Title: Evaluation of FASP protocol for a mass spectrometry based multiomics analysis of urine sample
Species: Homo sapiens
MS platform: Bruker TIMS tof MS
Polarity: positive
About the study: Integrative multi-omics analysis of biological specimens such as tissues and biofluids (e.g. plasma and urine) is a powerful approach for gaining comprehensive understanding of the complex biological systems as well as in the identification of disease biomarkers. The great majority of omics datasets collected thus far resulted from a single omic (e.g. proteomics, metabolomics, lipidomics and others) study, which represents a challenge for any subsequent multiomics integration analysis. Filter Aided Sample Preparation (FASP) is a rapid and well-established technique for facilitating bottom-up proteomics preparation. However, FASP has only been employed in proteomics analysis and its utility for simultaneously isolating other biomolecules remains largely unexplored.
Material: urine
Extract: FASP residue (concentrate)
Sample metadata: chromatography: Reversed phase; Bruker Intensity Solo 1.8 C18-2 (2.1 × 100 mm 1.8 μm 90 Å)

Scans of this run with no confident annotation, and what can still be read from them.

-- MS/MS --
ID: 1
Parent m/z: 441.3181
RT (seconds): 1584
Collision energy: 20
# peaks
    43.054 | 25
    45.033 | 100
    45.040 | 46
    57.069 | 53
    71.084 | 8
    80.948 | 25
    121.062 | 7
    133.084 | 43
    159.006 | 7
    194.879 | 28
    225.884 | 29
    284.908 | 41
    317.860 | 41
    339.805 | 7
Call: Low-mass fragments fit 45.033 C2H5O+, 43.054 C3H7+. Formula: undetermined. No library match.

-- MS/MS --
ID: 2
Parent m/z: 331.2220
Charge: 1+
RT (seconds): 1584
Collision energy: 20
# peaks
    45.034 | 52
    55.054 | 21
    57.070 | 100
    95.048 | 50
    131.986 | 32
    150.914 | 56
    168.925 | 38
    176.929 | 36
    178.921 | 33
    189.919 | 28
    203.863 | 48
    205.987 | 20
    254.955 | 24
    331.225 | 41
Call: Low-mass fragments fit 57.070 C4H9+, 55.054 C4H7+. Formula: undetermined. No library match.

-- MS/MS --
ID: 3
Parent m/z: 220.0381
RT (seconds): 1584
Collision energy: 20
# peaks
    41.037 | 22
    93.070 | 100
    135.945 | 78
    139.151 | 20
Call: Reads as inorganic or metal-containing ion. This scan alone may not settle the call.

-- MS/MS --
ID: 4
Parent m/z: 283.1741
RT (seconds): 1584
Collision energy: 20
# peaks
    41.039 | 22 "C3H5+"
    44.014 | 24
    45.033 | 100 "C2H5O+"
    55.053 | 22 "C4H7+"
    57.076 | 25
    73.028 | 7 "C3H5O2+"
    239.146 | 22
Call: Ion C12H27O7+, likely [M+H]+ of C12H26O7; structure open.
Possible structures for C12H26O7 [M+H]+ (probability): Hexaethylene glycol, OCCOCCOCCOCCOCCOCCO, p=12%; OCCOCC(CCO)(COCCO)COCCO, p=11%; other, p=77%

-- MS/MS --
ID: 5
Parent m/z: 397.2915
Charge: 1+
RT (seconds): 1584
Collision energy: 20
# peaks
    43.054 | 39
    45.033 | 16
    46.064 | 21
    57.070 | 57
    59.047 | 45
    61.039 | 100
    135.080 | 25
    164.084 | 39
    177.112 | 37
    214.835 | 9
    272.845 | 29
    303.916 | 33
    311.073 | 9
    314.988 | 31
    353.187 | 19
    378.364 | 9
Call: Best ion formula, uncertain: C23H41O5+. This scan alone may not settle the call. Some main peaks are unassigned, so the spectrum may be mixed.

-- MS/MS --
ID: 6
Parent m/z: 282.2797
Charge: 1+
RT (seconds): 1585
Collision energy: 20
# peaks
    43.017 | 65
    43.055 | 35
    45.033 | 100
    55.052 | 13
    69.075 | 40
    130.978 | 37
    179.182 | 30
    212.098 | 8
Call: Low-mass fragments fit 45.033 C2H5O+, 43.017 C2H3O+. Formula: undetermined. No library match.

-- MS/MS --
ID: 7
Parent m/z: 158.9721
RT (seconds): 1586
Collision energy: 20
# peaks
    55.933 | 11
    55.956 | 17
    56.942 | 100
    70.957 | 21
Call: Probably not a sample metabolite as such: iron adduct ion, FeC4H7O3+.

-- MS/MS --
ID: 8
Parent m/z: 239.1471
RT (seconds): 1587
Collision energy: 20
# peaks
    41.038 | 17 "C3H5+ loss of C7H18O6"
    45.033 | 100 "C2H5O+ loss of C8H18O5"
    46.036 | 17
    55.018 | 17 "C3H3O+ loss of C7H20O5"
    73.081 | 3
    100.076 | 13
    117.972 | 6
Call: Ion C10H23O6+, likely [M+H]+ of C10H22O6; structure open. This scan alone may not settle the call.
Possible structures for C10H22O6 [M+H]+ (probability): pentaethylene glycol, OCCOCCOCCOCCOCCO, p=27%; other, p=73%

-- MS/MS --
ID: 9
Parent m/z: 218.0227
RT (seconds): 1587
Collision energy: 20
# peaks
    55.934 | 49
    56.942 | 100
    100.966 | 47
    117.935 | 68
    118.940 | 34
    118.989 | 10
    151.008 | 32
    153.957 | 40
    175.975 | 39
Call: Reads as inorganic or metal-containing ion.

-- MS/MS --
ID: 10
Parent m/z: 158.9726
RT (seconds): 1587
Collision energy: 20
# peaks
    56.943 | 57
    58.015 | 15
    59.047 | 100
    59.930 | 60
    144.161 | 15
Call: Reads as inorganic or metal-containing ion. This scan alone may not settle the call.

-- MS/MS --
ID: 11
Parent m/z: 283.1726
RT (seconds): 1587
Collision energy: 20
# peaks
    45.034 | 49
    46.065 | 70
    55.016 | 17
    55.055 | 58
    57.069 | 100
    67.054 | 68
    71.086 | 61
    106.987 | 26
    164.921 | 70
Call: Best ion formula, uncertain: C12H27O7+. This scan alone may not settle the call.

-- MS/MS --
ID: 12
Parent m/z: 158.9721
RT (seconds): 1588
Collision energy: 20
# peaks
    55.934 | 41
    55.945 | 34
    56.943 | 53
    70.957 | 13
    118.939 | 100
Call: Reads as inorganic or metal-containing ion.

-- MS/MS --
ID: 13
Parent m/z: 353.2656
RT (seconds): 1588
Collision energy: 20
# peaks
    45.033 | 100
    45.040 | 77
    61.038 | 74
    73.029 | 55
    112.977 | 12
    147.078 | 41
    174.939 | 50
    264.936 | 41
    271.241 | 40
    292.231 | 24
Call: Low-mass fragments fit 73.029 C3H5O2+, 45.033 C2H5O+. Formula: undetermined. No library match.

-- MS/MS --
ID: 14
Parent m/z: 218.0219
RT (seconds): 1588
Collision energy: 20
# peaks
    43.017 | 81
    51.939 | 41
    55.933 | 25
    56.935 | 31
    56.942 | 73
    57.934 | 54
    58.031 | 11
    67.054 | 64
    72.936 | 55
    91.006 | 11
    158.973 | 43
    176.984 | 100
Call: Reads as inorganic or metal-containing ion.

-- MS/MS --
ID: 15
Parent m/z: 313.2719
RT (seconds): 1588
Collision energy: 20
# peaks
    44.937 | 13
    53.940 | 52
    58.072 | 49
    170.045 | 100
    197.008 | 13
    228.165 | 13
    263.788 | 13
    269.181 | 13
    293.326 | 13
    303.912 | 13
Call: Ion formula C19H37O3+; adduct and structure open. This scan alone may not settle the call. Some main peaks are unassigned, so the spectrum may be mixed.

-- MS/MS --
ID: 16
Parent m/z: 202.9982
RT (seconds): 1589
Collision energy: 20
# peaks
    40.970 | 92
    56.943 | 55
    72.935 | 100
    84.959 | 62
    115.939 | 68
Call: Reads as inorganic or metal-containing ion.
